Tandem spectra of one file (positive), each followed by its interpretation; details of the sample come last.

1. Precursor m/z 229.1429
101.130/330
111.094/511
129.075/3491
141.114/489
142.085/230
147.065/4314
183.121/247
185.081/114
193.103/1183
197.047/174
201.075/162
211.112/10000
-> The ion is C12H21O4+. A better scan would help confirm this. Some main peaks are unassigned, so the spectrum may be mixed. Eluted at 6.9 min.

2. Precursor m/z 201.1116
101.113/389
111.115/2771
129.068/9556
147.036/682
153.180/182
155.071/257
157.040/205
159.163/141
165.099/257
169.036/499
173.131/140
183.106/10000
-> Ion formula probably C10H17O4+. A better scan would help confirm this. Some main peaks are unassigned, so the spectrum may be mixed. Eluted at 6.9 min.

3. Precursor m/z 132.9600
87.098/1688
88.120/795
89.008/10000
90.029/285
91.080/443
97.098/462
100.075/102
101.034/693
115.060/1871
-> Likely inorganic or metal-containing ion. A better scan would help confirm this. Confidence 0.78. Eluted at 6.8 min.

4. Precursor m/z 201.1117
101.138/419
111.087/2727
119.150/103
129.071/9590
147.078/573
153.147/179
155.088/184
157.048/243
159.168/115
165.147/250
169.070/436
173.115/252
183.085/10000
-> Ion formula probably C10H17O4+. A better scan would help confirm this. Some main peaks are unassigned, so the spectrum may be mixed. Eluted at 6.1 min.

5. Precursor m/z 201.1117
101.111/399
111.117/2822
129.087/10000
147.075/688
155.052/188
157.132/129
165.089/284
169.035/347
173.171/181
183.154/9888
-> Ion formula probably C10H17O4+. A better scan would help confirm this. Some main peaks are unassigned, so the spectrum may be mixed. Eluted at 5.2 min.

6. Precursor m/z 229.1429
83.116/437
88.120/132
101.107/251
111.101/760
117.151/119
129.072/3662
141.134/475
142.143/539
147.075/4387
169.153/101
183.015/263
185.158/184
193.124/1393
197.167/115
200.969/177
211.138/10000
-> Ion formula probably C12H21O4+. A better scan would help confirm this. Some main peaks are unassigned, so the spectrum may be mixed. Eluted at 6.1 min.

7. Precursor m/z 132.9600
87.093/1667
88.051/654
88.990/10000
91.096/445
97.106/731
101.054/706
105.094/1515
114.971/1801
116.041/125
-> Likely inorganic or metal-containing ion. A better scan would help confirm this. Confidence 0.78. Eluted at 7.2 min.

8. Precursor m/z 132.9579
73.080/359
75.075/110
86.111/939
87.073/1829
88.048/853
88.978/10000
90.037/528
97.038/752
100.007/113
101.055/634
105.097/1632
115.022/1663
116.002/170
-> Likely inorganic or metal-containing ion. A better scan would help confirm this. Confidence 0.76. Eluted at 7.3 min.

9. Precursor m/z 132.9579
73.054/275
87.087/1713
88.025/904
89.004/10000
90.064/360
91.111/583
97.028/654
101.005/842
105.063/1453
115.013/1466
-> Likely inorganic or metal-containing ion. A better scan would help confirm this. Confidence 0.78. Eluted at 6.6 min.

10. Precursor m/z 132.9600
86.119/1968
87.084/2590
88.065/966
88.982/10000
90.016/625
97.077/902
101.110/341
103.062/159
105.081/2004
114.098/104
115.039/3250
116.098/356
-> Likely inorganic or metal-containing ion. A better scan would help confirm this. Confidence 0.78. Eluted at 5.6 min.

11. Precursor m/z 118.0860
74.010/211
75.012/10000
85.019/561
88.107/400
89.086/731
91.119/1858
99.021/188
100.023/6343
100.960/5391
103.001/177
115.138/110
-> Ion formula probably C5H12NO2+. Some main peaks are unassigned, so the spectrum may be mixed. Eluted at 5.4 min.

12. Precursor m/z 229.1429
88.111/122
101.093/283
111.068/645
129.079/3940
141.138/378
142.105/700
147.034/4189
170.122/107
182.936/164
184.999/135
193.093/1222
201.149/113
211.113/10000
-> The ion is C12H21O4+. A better scan would help confirm this. Some main peaks are unassigned, so the spectrum may be mixed. Eluted at 5.1 min.

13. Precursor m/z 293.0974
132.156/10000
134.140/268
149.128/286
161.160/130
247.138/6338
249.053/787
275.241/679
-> Ion formula probably C10H17N2O8+. This ion alone may not settle the call. Some main peaks are unassigned, so the spectrum may be mixed. Eluted at 5.2 min.

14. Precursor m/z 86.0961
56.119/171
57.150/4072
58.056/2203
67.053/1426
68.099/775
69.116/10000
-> Ion formula probably C5H12N+. A better scan would help confirm this. Some main peaks are unassigned, so the spectrum may be mixed. Eluted at 4.8 min.

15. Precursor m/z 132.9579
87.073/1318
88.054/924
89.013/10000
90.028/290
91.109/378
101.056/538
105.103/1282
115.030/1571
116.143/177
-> Likely inorganic or metal-containing ion. A better scan would help confirm this. Confidence 0.77. Eluted at 6.9 min.

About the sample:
Organism or sample type: Homo sapiens
Instrument: LTQ Orbitrap Velos (Thermo Scientific)
Run details: material: maternal plasma
Study: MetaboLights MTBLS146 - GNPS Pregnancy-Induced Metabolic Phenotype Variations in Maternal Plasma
